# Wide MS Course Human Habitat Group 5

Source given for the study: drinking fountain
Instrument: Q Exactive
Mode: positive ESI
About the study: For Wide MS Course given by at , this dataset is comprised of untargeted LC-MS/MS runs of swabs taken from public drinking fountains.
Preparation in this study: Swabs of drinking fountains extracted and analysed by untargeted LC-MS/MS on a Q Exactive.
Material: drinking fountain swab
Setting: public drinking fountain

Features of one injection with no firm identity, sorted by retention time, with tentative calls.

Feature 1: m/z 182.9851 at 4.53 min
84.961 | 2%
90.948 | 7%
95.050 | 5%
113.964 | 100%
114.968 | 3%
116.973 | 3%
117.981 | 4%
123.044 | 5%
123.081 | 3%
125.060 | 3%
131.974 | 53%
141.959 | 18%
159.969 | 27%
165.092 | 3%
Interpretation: Likely inorganic or metal-containing ion.

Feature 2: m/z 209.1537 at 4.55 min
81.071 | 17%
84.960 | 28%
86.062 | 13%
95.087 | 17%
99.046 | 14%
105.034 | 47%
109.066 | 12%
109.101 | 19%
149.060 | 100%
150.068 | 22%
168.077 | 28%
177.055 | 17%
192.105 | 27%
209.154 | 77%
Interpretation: Tentative composition C13H21O2+. A better scan would help confirm this. Much of the strong signal is not assigned to this ion.

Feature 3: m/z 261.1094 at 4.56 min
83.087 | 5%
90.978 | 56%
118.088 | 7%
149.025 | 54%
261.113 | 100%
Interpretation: Likely inorganic or metal-containing ion. A better scan would help confirm this.

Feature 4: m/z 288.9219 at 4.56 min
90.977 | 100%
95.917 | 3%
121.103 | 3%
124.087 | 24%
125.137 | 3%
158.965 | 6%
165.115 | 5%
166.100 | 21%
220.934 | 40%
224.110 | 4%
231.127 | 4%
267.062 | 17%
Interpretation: Likely inorganic or metal-containing ion.

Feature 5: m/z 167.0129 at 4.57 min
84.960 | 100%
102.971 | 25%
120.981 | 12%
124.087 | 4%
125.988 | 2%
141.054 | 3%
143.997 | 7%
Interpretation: Likely inorganic or metal-containing ion.

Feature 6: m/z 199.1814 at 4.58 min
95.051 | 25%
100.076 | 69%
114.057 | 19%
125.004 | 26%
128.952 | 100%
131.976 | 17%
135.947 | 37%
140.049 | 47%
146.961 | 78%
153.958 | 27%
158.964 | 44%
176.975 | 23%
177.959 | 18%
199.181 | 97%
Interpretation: Small ions: 100.076 C5H10NO+. No confident formula. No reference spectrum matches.

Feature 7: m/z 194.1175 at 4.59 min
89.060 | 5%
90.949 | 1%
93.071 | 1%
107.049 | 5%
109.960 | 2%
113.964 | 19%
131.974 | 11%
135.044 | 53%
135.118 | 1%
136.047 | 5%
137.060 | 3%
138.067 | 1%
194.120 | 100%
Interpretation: Mass differences fit C3H9N to 135.044. Small ions: 107.049 C7H7O+, 89.060 C4H9O2+. No confident formula. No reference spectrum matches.

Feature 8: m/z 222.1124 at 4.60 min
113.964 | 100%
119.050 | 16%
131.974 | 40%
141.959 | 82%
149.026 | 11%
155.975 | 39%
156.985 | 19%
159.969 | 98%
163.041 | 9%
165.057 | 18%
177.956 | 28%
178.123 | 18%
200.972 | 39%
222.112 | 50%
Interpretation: The ion is C12H16NO3+. A better scan would help confirm this. Much of the strong signal is not assigned to this ion.

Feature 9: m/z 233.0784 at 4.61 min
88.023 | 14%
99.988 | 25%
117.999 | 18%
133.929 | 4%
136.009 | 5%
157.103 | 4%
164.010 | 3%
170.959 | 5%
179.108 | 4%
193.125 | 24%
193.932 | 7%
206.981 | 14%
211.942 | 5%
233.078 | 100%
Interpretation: The ion is C11H14NaO4+. This ion alone may not settle the call.

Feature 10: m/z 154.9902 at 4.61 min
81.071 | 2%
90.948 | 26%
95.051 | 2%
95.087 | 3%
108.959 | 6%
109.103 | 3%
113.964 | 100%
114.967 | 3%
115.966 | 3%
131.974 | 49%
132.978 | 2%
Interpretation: Likely inorganic or metal-containing ion.

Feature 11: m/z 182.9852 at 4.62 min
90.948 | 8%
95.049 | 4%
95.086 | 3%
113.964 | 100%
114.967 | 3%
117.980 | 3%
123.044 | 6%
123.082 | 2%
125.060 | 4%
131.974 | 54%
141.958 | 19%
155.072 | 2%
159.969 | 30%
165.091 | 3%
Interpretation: Likely inorganic or metal-containing ion.

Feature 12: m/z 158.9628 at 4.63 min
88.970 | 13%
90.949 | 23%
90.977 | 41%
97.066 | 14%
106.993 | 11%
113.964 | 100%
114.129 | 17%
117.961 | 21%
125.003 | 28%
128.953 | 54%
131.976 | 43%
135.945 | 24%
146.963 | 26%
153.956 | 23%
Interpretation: Likely inorganic or metal-containing ion.

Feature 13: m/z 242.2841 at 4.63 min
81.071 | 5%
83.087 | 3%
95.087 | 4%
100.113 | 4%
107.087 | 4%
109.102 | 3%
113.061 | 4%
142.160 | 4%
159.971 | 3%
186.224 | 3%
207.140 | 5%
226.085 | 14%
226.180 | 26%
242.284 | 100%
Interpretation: The ion is C16H36N+. A better scan would help confirm this.

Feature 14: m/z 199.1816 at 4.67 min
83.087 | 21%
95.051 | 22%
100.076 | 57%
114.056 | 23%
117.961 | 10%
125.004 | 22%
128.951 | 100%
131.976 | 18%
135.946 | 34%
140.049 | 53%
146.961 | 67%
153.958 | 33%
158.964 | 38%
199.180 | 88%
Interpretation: Small ions: 100.076 C5H10NO+. No confident formula. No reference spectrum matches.

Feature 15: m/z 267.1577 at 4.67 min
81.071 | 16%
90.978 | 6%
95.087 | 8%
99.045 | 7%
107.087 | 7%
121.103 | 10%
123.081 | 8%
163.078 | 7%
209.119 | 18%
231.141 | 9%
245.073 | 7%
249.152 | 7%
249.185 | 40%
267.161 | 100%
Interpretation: No confident formula. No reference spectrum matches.

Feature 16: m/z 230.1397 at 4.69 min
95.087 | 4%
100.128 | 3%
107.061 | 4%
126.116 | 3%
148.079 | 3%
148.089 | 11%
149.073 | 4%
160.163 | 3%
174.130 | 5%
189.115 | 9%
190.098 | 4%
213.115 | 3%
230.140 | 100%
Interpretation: The ion is C12H16N5+. A better scan would help confirm this.

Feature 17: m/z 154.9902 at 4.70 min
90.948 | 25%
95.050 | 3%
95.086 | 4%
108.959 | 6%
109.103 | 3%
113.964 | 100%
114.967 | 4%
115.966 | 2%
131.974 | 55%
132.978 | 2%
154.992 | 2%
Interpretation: Probably not a sample metabolite as such: iron adduct ion, FeC4H7N2O+.

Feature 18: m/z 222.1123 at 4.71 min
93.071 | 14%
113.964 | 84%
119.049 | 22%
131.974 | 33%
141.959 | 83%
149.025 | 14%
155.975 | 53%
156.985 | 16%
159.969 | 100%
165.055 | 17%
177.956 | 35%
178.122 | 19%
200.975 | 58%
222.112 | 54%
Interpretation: Tentative composition C12H16NO3+. This spectrum alone may not be enough to confirm it. Much of the strong signal is not assigned to this ion.

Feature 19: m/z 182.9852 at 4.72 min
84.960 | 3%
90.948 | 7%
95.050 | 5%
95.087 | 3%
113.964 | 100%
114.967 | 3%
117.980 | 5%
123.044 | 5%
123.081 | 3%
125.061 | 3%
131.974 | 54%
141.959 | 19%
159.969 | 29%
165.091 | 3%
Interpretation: Likely inorganic or metal-containing ion.

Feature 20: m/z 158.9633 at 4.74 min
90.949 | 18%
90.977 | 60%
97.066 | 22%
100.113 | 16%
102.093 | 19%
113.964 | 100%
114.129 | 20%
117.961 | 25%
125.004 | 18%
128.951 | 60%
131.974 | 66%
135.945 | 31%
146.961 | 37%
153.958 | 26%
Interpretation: Likely inorganic or metal-containing ion.

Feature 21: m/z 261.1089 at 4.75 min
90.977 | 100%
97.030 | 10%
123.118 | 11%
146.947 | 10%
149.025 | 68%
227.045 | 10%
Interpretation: Likely inorganic or metal-containing ion. A better scan would help confirm this.

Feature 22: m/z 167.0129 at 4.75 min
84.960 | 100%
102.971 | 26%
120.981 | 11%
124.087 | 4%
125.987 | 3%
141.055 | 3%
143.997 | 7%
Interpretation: Likely inorganic or metal-containing ion.

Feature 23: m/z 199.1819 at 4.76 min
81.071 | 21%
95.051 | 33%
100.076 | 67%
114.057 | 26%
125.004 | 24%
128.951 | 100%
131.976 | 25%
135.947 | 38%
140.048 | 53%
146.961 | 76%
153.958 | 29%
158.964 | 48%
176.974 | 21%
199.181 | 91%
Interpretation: Small ions: 100.076 C5H10NO+. No confident formula. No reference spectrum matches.

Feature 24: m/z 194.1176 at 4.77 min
89.060 | 5%
90.949 | 1%
107.049 | 5% "C7H7O+"
109.960 | 1%
111.970 | 1%
113.964 | 21%
131.974 | 12%
133.087 | 1%
135.044 | 51% "C8H7O2+"
136.047 | 6%
149.964 | 1%
194.117 | 100% "C11H16NO2+ precursor"
Interpretation: The ion is C11H16NO2+. A better scan would help confirm this.

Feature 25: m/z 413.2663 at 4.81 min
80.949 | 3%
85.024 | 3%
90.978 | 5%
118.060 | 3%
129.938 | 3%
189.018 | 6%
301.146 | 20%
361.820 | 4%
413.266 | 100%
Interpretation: Tentative composition C24H38NaO4+.

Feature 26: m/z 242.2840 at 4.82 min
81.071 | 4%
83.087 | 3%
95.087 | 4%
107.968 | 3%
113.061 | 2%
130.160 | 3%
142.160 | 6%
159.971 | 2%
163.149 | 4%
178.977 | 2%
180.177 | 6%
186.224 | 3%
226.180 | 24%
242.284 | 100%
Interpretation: The ion is C16H36N+. A better scan would help confirm this.

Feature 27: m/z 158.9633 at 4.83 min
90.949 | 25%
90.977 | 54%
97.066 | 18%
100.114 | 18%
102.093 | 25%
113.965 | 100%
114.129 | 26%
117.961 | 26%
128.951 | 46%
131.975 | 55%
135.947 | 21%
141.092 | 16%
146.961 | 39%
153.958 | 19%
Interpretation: Likely inorganic or metal-containing ion.

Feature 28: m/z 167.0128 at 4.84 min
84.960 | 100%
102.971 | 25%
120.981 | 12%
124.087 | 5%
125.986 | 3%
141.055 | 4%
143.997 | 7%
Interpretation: Likely inorganic or metal-containing ion.

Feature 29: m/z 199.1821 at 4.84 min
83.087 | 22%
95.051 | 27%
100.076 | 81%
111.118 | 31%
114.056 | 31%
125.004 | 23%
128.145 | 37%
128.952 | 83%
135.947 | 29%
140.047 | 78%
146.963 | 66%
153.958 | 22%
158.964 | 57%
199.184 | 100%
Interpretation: Small ions: 100.076 C5H10NO+. No confident formula. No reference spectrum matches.
